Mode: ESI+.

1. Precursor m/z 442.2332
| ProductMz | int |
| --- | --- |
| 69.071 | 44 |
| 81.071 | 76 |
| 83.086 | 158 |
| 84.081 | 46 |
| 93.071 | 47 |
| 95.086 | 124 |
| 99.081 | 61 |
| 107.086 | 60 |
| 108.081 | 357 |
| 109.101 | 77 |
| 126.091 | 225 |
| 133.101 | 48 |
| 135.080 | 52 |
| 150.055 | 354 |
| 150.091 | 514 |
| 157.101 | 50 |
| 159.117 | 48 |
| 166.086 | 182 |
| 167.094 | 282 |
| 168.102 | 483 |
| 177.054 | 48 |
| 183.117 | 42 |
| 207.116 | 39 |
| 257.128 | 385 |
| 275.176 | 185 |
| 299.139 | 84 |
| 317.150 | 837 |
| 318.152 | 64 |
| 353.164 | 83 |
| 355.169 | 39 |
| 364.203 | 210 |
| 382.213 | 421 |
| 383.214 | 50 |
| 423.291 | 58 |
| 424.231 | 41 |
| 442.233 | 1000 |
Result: Best ion formula, uncertain: C24H32N3O5+. Estimated probability 0.83. Observed at 217 s.

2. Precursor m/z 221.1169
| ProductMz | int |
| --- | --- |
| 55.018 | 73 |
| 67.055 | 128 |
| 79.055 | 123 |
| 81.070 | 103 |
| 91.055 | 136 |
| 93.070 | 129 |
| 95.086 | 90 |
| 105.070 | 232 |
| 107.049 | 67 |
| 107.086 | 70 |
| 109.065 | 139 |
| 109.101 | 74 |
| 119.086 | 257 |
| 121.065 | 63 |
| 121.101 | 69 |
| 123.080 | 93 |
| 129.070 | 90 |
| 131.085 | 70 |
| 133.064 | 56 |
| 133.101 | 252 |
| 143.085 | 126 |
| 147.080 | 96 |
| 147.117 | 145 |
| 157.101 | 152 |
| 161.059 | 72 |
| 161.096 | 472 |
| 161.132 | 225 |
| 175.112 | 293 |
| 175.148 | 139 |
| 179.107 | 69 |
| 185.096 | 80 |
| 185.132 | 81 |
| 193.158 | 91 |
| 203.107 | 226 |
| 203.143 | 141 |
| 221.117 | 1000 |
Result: Ion C13H17O3+, likely [M+H]+ of C13H16O3; structure open. Estimated probability 0.74. Observed at 202 s.

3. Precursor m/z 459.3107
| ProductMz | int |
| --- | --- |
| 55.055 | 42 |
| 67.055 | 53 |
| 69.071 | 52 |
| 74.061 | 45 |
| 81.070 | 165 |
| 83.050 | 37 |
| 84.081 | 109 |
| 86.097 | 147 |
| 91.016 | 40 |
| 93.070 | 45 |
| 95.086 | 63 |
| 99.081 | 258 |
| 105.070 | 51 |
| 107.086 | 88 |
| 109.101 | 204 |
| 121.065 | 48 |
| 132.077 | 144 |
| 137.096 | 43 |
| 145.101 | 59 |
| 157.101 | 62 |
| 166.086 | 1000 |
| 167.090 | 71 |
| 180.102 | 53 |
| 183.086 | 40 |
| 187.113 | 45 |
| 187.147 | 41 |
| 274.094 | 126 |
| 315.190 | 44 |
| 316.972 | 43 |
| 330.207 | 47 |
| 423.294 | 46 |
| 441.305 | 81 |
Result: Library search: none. No formula scored well. Low-mass fragments fit 109.101 C8H13+, 107.086 C8H11+, 99.081 C6H11O+, 86.097 C5H12N+, 84.081 C5H10N+. Observed at 197 s.

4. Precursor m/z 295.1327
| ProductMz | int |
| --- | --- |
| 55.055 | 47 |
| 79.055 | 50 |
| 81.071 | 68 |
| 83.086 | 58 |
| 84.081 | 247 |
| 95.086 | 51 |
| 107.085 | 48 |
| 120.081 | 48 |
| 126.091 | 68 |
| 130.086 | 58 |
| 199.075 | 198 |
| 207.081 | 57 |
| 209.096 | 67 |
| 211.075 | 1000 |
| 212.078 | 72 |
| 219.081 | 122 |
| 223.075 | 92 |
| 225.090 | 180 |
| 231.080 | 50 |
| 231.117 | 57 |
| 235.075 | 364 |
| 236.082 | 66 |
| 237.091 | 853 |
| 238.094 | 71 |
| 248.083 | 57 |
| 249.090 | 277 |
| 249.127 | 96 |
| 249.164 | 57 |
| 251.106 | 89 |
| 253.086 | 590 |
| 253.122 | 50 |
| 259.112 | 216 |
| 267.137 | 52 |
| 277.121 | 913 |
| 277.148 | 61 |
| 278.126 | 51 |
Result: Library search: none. No formula scored well. Losses from the precursor: 2 H2O to 259.112, C3H6 to 253.086. Low-mass fragments fit 130.086 C6H12NO2+, 126.091 C7H12NO+, 84.081 C5H10N+, 83.086 C6H11+. Often a marker: 84.081 (lysine or pipecolate immonium); isomers are possible. Observed at 184 s.

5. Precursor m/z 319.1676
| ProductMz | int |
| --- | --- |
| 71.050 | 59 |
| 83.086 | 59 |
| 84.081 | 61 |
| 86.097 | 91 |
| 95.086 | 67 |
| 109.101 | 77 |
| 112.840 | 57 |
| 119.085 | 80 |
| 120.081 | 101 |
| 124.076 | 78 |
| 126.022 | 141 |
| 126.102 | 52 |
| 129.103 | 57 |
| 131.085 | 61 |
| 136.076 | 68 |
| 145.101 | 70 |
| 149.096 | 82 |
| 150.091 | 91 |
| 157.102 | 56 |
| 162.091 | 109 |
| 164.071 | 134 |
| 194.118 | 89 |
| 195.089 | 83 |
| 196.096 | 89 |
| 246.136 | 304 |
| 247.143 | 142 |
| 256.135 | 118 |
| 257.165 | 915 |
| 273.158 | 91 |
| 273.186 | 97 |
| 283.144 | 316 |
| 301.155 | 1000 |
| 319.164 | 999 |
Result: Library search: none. No formula scored well. Low-mass fragments fit 149.096 C10H13O+, 124.076 C7H10NO+, 120.081 C8H10N+, 109.101 C8H13+, 86.097 C5H12N+. Observed at 187 s.

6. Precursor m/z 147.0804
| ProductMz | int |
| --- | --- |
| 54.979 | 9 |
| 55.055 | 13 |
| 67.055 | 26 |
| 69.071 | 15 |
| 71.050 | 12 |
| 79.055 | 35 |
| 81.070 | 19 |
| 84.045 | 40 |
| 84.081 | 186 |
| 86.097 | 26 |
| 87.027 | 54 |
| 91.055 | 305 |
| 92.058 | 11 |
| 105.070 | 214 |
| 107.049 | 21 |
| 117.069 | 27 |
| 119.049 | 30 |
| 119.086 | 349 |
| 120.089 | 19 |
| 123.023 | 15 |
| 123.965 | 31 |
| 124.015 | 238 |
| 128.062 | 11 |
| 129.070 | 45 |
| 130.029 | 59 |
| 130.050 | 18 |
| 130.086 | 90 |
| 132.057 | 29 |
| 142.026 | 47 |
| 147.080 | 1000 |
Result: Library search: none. No formula scored well. Losses from the precursor: H2O to 129.070, CO to 119.086, C2H2O to 105.070. Low-mass fragments fit 129.070 C10H9+, 119.086 C9H11+, 105.070 C8H9+, 91.055 C7H7+, 84.081 C5H10N+. Often a marker: 91.055 (benzyl or tropylium), 84.081 (lysine or pipecolate immonium); isomers are possible. Observed at 192 s.

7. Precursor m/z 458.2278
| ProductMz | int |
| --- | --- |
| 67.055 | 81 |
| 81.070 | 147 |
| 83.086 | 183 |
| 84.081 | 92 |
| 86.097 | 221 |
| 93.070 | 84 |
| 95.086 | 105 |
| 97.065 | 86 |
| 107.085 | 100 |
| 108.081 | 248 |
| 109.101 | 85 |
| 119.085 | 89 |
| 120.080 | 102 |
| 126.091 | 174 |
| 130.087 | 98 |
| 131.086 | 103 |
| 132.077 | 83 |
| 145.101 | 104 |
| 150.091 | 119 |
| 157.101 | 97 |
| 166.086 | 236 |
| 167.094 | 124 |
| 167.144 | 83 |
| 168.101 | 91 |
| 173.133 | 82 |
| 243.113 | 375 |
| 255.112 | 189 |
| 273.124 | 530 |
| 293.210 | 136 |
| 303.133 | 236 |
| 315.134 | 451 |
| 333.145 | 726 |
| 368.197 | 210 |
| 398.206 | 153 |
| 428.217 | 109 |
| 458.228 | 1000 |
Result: Best ion formula, uncertain: C24H32N3O6+. Estimated probability 0.70. Observed at 205 s.

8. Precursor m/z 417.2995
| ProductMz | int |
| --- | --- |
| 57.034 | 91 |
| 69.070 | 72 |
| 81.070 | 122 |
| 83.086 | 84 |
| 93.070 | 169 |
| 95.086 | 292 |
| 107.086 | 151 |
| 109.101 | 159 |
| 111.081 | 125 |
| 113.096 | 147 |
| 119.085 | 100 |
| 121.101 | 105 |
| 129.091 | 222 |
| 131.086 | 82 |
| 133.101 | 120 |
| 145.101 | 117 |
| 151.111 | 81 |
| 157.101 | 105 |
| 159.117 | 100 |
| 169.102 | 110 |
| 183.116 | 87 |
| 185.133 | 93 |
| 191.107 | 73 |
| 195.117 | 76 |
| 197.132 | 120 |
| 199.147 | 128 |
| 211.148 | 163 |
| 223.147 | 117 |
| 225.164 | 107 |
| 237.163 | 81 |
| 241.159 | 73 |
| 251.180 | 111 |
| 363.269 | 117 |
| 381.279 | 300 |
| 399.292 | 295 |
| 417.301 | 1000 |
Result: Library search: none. No formula scored well. Losses from the precursor: 2 H2O to 381.279, 3 H2O to 363.269. Low-mass fragments fit 129.091 C7H13O2+, 109.101 C8H13+, 107.086 C8H11+, 95.086 C7H11+, 93.070 C7H9+. Observed at 211 s.

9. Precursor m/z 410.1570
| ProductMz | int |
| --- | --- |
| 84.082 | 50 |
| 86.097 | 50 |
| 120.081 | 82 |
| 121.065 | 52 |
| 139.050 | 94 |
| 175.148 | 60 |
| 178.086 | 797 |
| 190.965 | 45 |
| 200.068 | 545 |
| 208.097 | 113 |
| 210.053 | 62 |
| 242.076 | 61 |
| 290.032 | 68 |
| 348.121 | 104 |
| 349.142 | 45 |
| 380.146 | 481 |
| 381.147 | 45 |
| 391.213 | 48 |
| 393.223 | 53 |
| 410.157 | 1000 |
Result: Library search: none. Ranked ion formulas (unconfirmed): C19H20N7O4+ (score 0.26, explains 79%). Losses from the precursor: CH2O to 380.146. Low-mass fragments fit 139.050 C6H7N2O2+, 120.081 C8H10N+, 86.097 C5H12N+. Observed at 188 s.

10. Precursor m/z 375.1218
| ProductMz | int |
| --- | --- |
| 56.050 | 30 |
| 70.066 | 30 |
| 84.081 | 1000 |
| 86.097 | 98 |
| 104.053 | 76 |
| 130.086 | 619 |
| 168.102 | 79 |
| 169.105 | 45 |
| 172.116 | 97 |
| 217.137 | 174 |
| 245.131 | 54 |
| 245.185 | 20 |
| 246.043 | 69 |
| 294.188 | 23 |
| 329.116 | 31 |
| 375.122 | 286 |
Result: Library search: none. Ranked ion formulas (unconfirmed): C15H23N2O7S+ (score 0.87, explains 77%). The first would be C15H22N2O7S as [M+H]+. Low-mass fragments fit 130.086 C6H12NO2+, 86.097 C5H12N+, 84.081 C5H10N+. Often a marker: 84.081 (lysine or pipecolate immonium); isomers are possible. Observed at 187 s.

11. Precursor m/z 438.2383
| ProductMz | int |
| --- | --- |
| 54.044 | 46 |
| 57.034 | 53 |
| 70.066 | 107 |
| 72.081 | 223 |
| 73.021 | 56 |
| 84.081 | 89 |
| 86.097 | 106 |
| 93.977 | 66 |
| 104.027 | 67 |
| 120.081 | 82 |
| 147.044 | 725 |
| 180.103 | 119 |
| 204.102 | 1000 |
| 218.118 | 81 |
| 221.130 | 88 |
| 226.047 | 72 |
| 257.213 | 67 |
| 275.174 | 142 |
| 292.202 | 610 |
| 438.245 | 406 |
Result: [M+H]+ of C25H31N3O4; best candidate, uncertain: Dicoumaroyl Spermidine, O=C(C=Cc1ccc(O)cc1)NCCCCNCCCNC(=O)C=Cc1ccc(O)cc1. Estimated probability 0.51. Observed at 182 s.
Possible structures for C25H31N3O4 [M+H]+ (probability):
  Dicoumaroyl Spermidine, O=C(C=Cc1ccc(O)cc1)NCCCCNCCCNC(=O)C=Cc1ccc(O)cc1: 0.51
  O=C1CC(c2ccc(O)cc2)NCCCN(C(=O)C=Cc2ccc(O)cc2)CCCCN1: 0.09
  O=C1CC(c2ccc(O)cc2)NCCCCN(C(=O)C=Cc2ccc(O)cc2)CCCN1 (in silico): 0.03
  not listed: 0.37

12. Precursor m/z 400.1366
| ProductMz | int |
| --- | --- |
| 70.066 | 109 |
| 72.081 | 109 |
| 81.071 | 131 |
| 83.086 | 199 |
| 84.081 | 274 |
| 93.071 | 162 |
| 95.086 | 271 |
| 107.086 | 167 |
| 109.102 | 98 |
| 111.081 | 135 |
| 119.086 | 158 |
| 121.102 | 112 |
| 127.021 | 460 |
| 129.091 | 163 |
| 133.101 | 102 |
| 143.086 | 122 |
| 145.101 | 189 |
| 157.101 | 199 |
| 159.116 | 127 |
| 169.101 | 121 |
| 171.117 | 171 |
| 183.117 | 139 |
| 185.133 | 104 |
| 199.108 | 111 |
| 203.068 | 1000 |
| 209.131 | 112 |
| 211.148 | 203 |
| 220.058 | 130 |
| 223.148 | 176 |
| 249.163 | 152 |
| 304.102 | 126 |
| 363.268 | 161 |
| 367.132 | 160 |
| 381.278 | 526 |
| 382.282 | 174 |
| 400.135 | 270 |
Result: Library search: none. No formula scored well. Low-mass fragments fit 171.117 C13H15+, 157.101 C12H13+, 145.101 C11H13+, 95.086 C7H11+, 83.086 C6H11+. Observed at 193 s.

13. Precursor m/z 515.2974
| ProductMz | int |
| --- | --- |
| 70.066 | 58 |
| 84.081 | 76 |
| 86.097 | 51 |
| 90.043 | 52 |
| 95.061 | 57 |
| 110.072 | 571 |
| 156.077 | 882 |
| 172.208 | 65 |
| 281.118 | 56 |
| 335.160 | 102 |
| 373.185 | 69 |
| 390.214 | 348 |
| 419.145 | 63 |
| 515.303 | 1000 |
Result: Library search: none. Ranked ion formulas (unconfirmed): C26H39N6O5+ (score 0.17, explains 74%). Low-mass fragments fit 156.077 C6H10N3O2+, 110.072 C5H8N3+, 95.061 C5H7N2+, 86.097 C5H12N+, 84.081 C5H10N+. Often a marker: 110.072 (histidine immonium); isomers are possible. Observed at 195 s.

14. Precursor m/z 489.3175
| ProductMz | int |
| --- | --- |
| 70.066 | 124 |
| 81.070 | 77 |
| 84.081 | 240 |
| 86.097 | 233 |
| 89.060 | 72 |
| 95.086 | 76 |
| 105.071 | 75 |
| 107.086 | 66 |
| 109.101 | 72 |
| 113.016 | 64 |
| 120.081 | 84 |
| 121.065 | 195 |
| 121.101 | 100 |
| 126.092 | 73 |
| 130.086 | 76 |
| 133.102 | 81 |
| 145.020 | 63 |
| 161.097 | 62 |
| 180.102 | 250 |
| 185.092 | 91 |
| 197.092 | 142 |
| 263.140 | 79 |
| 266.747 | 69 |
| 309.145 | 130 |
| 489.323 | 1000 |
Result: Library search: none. No formula scored well. Low-mass fragments fit 121.101 C9H13+, 121.065 C8H9O+, 120.081 C8H10N+, 86.097 C5H12N+, 84.081 C5H10N+. Often a marker: 120.081 (phenylalanine immonium), 86.097 (leucine or isoleucine immonium), 84.081 (lysine or pipecolate immonium); isomers are possible. Observed at 212 s.

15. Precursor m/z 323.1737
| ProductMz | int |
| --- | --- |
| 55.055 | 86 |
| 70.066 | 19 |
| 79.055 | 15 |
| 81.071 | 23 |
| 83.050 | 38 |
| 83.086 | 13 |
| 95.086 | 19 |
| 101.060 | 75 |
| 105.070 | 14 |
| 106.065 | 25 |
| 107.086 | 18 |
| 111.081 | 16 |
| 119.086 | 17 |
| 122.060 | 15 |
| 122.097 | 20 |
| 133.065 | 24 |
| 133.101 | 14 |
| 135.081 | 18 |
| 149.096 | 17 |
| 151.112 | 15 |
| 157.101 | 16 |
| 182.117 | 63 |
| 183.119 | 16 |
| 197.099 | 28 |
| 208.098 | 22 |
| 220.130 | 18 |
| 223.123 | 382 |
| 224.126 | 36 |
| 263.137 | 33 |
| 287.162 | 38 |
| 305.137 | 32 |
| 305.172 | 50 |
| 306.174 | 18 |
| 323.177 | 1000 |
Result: Best ion formula, uncertain: C20H23N2O2+. Estimated probability 0.77. Observed at 191 s.

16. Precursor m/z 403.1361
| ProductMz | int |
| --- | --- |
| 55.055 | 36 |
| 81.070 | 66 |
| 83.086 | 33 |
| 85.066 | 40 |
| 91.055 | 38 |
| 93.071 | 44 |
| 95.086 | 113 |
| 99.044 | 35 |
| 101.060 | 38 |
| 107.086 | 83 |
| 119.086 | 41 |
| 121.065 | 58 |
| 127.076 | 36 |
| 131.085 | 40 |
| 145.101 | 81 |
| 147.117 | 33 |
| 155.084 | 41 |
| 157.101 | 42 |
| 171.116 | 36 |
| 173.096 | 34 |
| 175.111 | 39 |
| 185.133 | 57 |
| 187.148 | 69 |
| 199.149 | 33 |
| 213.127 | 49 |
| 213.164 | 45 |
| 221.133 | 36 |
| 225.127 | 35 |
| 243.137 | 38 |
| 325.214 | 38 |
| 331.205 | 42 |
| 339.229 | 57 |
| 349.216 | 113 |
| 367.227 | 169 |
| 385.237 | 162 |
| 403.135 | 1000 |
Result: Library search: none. No formula scored well. Low-mass fragments fit 145.101 C11H13+, 121.065 C8H9O+, 107.086 C8H11+, 95.086 C7H11+, 81.070 C6H9+. Observed at 209 s.

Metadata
Organism or sample type: Rattus norvegicus
Mass spectrometer: Q Exactive
Study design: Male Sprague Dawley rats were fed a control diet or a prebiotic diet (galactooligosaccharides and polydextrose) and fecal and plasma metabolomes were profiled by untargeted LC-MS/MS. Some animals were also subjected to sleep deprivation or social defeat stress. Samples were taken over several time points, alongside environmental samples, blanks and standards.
Run details: time: time point 2; material: feces; strain: Sprague Dawley; latitude and longitude as deposited: 42.06 N, 87.67 W; extract: methanol-water methanol-water (1:1); treatment: control diet; method: C18 reverse phase, positive mode, Q Exactive
Dataset: ONR Primary - Stool and Plasma
Tags: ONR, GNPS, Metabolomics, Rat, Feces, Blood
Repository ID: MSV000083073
